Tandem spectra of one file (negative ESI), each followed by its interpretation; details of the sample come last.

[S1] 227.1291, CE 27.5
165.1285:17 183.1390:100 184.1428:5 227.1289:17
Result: Tentatively the lipid FA 12:2;O2 (C12H20O4, [M-H]-).
Peak assignments: m/z 165.1285 C11H17O- loss of CH2O3; m/z 183.1390 C11H19O2- loss of CO2; m/z 227.1289 C12H19O4- precursor

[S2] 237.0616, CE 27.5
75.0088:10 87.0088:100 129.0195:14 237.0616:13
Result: Tentatively O=C(O)C(=O)CC(O)C(O)C(O)C(O)CO (C8H14O8, [M-H]-).
Peak assignments: m/z 75.0088 C2H3O3-; m/z 87.0088 C3H3O3-; m/z 129.0195 C5H5O4-; m/z 237.0616 C8H13O8- precursor
Possible structures for C8H14O8 [M-H]- (probability): O=C(O)C(=O)CC(O)C(O)C(O)C(O)CO (0.51); 3-Deoxy-manno-oct-2-ulosonic acid, O=C(O)C1(O)CC(O)C(O)C(C(O)CO)O1 (0.26); none of these (0.23)

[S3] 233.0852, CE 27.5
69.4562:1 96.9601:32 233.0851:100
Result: C10H17O4S-; most likely C10H18O4S as [M-H]-. No structure assigned.
Peak assignments: m/z 96.9601 HO4S-; m/z 233.0851 C10H17O4S- precursor
Possible structures for C10H18O4S [M-H]- (probability): [(3E,7E)-deca-3,7-dienyl] hydrogen sulfate, CCC=CCCC=CCCOS(=O)(=O)O (0.11); [(2E)-3,7-dimethylocta-2,6-dienyl] hydrogen sulfate, CC(C)=CCCC(C)=CCOS(=O)(=O)O (0.03); none of these (0.86)

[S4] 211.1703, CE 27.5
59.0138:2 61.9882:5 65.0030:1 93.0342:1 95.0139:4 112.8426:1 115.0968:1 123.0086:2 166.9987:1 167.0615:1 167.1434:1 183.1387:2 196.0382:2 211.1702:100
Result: Best ion formula, uncertain: C13H23O2-.

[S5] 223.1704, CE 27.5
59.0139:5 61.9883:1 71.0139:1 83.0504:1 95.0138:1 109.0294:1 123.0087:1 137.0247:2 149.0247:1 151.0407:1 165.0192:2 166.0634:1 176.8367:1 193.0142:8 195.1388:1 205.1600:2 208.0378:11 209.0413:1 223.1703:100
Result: The ion is C14H23O2-.

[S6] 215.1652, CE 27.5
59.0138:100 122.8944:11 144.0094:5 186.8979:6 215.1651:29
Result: Likely 3-hydroxylauric acid, CCCCCCCCCC(O)CC(=O)O or a close isomer (C12H24O3, [M-H]-).
Peak assignments: m/z 59.0138 C2H3O2-; m/z 215.1651 C12H23O3- precursor
Possible structures for C12H24O3 [M-H]- (probability): 3-hydroxylauric acid, CCCCCCCCCC(O)CC(=O)O (0.80); none of these (0.20)

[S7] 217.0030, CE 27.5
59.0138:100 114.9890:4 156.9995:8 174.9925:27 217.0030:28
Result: Precursor loses C2H2O to 174.9925. Fragments with one fitting formula: 59.0138 C2H3O2-. Formula: undetermined. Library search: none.

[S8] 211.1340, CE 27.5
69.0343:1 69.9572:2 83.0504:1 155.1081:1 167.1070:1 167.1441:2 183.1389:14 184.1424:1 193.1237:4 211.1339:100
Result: Likely the lipid FA 12:2;O (C12H20O3, [M-H]-).
Peak assignments: m/z 69.0343 C4H5O-; m/z 83.0504 C5H7O-; m/z 155.1081 C9H15O2- loss of C3H4O; m/z 167.1441 C11H19O- loss of CO2; m/z 183.1389 C11H19O2- loss of CO; m/z 193.1237 C12H17O2- loss of H2O; m/z 211.1339 C12H19O3- precursor

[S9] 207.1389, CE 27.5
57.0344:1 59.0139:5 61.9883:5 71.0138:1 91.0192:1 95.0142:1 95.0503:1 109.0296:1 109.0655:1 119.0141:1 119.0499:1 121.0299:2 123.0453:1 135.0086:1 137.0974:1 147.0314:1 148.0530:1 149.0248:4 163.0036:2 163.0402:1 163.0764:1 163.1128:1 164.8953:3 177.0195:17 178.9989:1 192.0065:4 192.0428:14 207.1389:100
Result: Best ion formula, uncertain: C13H19O2-.

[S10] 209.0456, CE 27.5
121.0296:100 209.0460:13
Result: Tentatively 4-[(2-hydroxyethoxy)carbonyl]benzoic acid, O=C(O)c1ccc(C(=O)OCCO)cc1 (C10H10O5, [M-H]-). Class: Benzene and substituted derivatives.
Peak assignments: m/z 121.0296 C7H5O2- loss of C3H4O3; m/z 209.0460 C10H9O5- precursor
Possible structures for C10H10O5 [M-H]- (probability): 4-[(2-hydroxyethoxy)carbonyl]benzoic acid, O=C(O)c1ccc(C(=O)OCCO)cc1 (0.50); none of these (0.50)

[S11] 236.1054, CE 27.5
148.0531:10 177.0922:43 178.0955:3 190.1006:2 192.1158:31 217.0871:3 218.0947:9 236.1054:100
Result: Precursor loses H2O to 218.0947, CO2 to 192.1158. Formula: undetermined. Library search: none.

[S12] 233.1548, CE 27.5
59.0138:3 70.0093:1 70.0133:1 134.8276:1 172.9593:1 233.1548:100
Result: The ion is C15H21O2-.

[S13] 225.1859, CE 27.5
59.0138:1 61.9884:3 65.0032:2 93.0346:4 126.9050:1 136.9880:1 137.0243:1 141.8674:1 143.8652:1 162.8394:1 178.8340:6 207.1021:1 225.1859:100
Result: Fragments with one fitting formula: 59.0138 C2H3O2-. Formula: undetermined. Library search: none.

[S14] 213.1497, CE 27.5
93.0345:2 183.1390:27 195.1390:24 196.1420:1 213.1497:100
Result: C12H21O3-; most likely C12H22O3 as [M-H]-. No structure assigned.
Peak assignments: m/z 93.0345 C6H5O-; m/z 183.1390 C11H19O2- loss of CH2O; m/z 195.1390 C12H19O2- loss of H2O; m/z 213.1497 C12H21O3- precursor

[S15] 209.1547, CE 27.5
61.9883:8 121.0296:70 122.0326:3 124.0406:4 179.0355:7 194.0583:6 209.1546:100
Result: Best ion formula, uncertain: C13H21O2-.

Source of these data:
Source given for the study: Laurus nobilis
Instrument: Q Exactive
Project: Reference metabolome of Laurus nobilis, several tissues, redundant spectra removed
